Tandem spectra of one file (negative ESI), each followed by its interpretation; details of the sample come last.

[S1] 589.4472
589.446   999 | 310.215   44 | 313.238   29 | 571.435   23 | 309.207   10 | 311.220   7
Ion formula probably C34H62NaO6-. Another ion of the same compound would help confirm this. Energy setting: 20.
Annotated peaks: 589.446 precursor | 571.435 C34H60NaO5- | 313.238 C18H33O4- | 310.215 C18H30O4-• | 309.207 C18H29O4-

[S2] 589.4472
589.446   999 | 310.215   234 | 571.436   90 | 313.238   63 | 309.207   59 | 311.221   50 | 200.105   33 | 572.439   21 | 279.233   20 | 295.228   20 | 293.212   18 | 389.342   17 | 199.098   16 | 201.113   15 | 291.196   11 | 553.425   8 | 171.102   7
Ion formula probably C34H62NaO6-. Another ion of the same compound would help confirm this. Energy setting: 25.
Annotated peaks: 589.446 precursor | 389.342 C26H45O2- | 313.238 C18H33O4- | 310.215 C18H30O4-• | 309.207 C18H29O4- | 295.228 C18H31O3- | 293.212 C18H29O3- | 291.196 C18H27O3- | 279.233 C18H31O2- | 201.113 C10H17O4- | 199.098 C10H15O4-

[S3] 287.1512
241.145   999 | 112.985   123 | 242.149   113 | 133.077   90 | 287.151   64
Precursor loses CH2O2 to 241.145. Tentative formulas, best first: C15H19N4O2-, score 0.67. Assuming C15H19N4O2-: fragment formulas: 241.145 C14H17N4-, 133.077 C8H9N2-. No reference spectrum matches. Energy setting: 10.

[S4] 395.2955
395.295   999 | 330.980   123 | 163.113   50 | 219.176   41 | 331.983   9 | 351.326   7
Likely formula C27H40O2 ([M-H]-, ion C27H39O2-). Energy setting: 25.

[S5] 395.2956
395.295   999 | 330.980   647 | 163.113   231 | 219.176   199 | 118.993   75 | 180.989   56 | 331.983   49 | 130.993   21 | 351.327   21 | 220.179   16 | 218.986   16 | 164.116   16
Likely formula C27H40O2 ([M-H]-, ion C27H39O2-). Energy setting: 30.

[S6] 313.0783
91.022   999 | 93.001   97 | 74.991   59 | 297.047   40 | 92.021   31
Tentative formulas, best first: C11H21O6S2-, score 0.82; C14H18ClN2O2S-, score 0.10. Top candidate: [M-H]- of C11H22O6S2. Assuming C11H21O6S2-: assigned ions: 297.047 C10H17O6S2-, 93.001 C2H5O2S-, 91.022 C3H7OS-, 74.991 C2H3OS-. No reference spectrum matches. Energy setting: 25.

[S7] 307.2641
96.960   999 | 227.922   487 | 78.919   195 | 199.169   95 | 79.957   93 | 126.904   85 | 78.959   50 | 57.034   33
Ion formula probably C20H35O2-. A better scan would help confirm this. Much of the strong signal is not assigned to this ion. Energy setting: 50.

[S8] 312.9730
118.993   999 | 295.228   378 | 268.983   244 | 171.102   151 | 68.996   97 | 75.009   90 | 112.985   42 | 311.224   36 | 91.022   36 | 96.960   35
Precursor loses CO2 to 268.983. Low-mass fragments fit 75.009 C2H3O3-. No confident formula. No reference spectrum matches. Energy setting: 30.

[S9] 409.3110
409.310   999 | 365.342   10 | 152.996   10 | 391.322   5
Composition C28H41O2-; not identified further. A better scan would help confirm this. Energy setting: 25.

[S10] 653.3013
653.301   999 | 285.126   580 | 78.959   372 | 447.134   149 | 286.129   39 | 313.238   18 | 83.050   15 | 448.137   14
Ion formula probably C33H51O9P2-. Energy setting: 30.
Annotated peaks: 653.301 precursor | 447.134 C19H29O8P2- | 285.126 C14H22O4P- | 78.959 O3P-

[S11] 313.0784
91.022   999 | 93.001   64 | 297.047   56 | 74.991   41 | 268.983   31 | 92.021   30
Tentative formulas, best first: C11H21O6S2-, score 0.81. Top candidate: [M-H]- of C11H22O6S2. Assuming C11H21O6S2-: assigned ions: 297.047 C10H17O6S2-, 93.001 C2H5O2S-, 91.022 C3H7OS-, 74.991 C2H3OS-. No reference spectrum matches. Energy setting: 20.

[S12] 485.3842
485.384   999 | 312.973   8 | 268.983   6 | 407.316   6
Ion formula probably C28H53O6-. Energy setting: 10.

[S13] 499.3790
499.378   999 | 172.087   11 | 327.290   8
Composition C32H51O4-; not identified further. A better scan would help confirm this. Energy setting: 10.

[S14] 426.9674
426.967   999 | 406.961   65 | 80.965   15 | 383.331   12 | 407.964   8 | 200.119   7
Reads as inorganic or metal-containing ion. Energy setting: 20.

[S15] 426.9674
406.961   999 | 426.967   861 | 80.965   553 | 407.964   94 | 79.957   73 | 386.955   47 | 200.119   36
Reads as inorganic or metal-containing ion. Energy setting: 30.

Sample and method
Organism listed for the study: Homo sapiens
Dataset: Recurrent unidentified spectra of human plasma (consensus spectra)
